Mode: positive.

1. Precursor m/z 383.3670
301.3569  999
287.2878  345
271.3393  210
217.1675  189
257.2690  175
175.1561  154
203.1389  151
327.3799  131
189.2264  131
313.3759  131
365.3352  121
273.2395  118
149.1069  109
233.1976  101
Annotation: Composition C28H47+; not identified further. A better scan would help confirm this. Some main peaks are unassigned, so the spectrum may be mixed. RT 73.9 min.

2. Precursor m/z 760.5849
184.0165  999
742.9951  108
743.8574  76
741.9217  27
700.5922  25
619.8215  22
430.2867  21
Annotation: Probably PC 34:1, C42H82NO8P, as [M+H]+. A better scan would help confirm this. Confidence 0.71. RT 75.2 min.
Peaks:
- m/z 184.0165 C7H7NO3P+

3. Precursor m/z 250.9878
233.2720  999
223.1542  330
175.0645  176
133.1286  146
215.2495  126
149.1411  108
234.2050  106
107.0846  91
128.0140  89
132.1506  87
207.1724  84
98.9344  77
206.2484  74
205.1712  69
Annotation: Likely inorganic or metal-containing ion. A better scan would help confirm this. Confidence 0.78. RT 74.9 min.

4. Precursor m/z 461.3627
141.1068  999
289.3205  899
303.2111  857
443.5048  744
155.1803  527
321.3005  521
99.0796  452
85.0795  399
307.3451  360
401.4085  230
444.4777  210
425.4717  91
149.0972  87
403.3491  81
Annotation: Ion formula probably C29H49O4+. A better scan would help confirm this. Some main peaks are unassigned, so the spectrum may be mixed. RT 75.1 min.

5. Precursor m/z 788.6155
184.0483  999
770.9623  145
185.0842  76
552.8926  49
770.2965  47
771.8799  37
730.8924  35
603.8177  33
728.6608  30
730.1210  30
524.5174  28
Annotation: Ion formula probably C44H87NO8P+. RT 75.3 min.

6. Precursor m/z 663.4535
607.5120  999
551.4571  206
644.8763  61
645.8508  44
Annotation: Composition C42H64O4P+; not identified further. A better scan would help confirm this. Some main peaks are unassigned, so the spectrum may be mixed. RT 74.3 min.

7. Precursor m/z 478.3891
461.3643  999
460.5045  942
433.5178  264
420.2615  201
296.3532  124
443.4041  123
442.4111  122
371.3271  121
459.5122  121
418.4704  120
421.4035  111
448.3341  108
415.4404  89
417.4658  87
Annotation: Ion formula probably C29H52NO4+. Some main peaks are unassigned, so the spectrum may be mixed. RT 75.0 min.

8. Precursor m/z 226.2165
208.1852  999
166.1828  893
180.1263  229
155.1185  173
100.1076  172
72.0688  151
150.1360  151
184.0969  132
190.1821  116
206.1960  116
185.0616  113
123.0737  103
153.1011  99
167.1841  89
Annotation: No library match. No formula scored well. RT 74.3 min.

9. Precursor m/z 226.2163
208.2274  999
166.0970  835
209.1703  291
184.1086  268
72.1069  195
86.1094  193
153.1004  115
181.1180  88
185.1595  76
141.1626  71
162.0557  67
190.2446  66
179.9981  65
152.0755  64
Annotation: Ion formula probably C14H28NO+. A better scan would help confirm this. Some main peaks are unassigned, so the spectrum may be mixed. RT 75.5 min.

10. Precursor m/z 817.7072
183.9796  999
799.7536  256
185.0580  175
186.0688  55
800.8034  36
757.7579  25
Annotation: Ion formula probably C47H96N2O6P+. What was isolated is the M+2 isotope of that ion. RT 75.0 min.

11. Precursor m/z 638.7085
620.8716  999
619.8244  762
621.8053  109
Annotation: Likely inorganic or metal-containing ion. A better scan would help confirm this. Confidence 0.78. RT 75.2 min.

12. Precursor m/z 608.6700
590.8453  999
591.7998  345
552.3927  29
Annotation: Ion formula probably C41H86NO+. RT 75.4 min.

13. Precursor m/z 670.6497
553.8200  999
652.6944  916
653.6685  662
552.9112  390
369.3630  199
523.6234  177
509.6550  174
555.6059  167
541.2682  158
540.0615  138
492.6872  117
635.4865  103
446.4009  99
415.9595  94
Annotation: Ion formula probably C45H84NO2+. A better scan would help confirm this. Some main peaks are unassigned, so the spectrum may be mixed. RT 74.4 min.

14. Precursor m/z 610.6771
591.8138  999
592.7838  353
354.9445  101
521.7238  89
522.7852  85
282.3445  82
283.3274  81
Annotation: Likely inorganic or metal-containing ion. Confidence 0.65. RT 74.7 min.

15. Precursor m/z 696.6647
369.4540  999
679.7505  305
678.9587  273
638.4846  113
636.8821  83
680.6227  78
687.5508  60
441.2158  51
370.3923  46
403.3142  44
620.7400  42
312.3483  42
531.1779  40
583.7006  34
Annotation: Ion formula probably C47H86NO2+. A better scan would help confirm this. RT 74.2 min.

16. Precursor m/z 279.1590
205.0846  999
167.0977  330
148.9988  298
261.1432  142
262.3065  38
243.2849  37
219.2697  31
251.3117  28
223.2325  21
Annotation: Ion formula probably C16H23O4+. RT 74.6 min.

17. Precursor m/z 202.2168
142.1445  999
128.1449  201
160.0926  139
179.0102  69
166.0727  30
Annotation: Ion formula probably C12H28NO+. Some main peaks are unassigned, so the spectrum may be mixed. RT 73.8 min.

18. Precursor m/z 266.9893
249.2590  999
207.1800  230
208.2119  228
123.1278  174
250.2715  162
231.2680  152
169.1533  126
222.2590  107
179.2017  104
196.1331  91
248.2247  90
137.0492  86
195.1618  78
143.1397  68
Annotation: Likely inorganic or metal-containing ion. A better scan would help confirm this. Confidence 0.78. RT 74.6 min.

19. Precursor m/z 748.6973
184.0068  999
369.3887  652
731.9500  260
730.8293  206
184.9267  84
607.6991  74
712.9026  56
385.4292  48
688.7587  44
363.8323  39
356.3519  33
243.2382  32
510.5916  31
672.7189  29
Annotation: Ion formula probably C51H90NO2+. Some main peaks are unassigned, so the spectrum may be mixed. RT 74.4 min.

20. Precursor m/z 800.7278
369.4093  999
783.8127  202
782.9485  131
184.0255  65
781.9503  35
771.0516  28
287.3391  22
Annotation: Probably CE 28:5, C55H90O2, as [M+NH4]+. A better scan would help confirm this. Confidence 0.71. RT 74.5 min.
Peaks:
- m/z 369.4093 C25H53O+

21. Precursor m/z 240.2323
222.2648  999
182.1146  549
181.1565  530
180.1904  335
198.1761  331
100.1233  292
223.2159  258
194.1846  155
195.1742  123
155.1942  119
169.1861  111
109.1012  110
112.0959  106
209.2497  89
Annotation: Ion formula probably C15H30NO+. Some main peaks are unassigned, so the spectrum may be mixed. RT 74.8 min.

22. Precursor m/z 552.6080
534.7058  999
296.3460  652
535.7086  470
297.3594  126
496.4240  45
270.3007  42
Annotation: Likely inorganic or metal-containing ion. Confidence 0.80. RT 73.9 min.

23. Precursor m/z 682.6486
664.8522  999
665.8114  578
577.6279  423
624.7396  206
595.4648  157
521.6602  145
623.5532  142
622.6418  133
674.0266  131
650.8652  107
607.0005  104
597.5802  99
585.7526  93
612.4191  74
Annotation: Ion formula probably C46H84NO2+. A better scan would help confirm this. RT 73.9 min.

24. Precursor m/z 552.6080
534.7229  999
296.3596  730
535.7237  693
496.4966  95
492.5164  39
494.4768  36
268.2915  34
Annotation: Likely inorganic or metal-containing ion. Confidence 0.80. RT 75.0 min.

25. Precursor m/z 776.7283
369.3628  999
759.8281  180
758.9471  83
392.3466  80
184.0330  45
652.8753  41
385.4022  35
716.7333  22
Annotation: Ion formula probably C53H94NO2+. RT 75.1 min.

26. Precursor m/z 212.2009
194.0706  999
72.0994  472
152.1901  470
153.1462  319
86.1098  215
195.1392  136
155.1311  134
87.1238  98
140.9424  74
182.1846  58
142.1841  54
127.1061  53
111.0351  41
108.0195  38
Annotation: Ion formula probably C13H26NO+. Some main peaks are unassigned, so the spectrum may be mixed. RT 74.5 min.

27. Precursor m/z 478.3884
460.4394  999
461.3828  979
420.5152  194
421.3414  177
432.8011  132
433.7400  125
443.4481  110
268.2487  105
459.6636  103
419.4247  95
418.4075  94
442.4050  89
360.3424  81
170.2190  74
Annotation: Ion formula probably C29H52NO4+. A better scan would help confirm this. Some main peaks are unassigned, so the spectrum may be mixed. RT 73.9 min.

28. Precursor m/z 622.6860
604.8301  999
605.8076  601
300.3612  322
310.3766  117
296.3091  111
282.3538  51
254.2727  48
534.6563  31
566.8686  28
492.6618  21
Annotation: Ion formula probably C42H88NO+. A better scan would help confirm this. RT 73.8 min.

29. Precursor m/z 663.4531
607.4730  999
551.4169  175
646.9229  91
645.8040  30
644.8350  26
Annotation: Composition C42H64O4P+; not identified further. A better scan would help confirm this. RT 75.6 min.

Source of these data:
Source: Homo sapiens
Instrument: LTQ Orbitrap Velos
Treatment: mock infection (no virus)
Method: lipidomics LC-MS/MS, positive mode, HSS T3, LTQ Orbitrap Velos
Material: primary lung fibroblasts
Time: 0 h
Title: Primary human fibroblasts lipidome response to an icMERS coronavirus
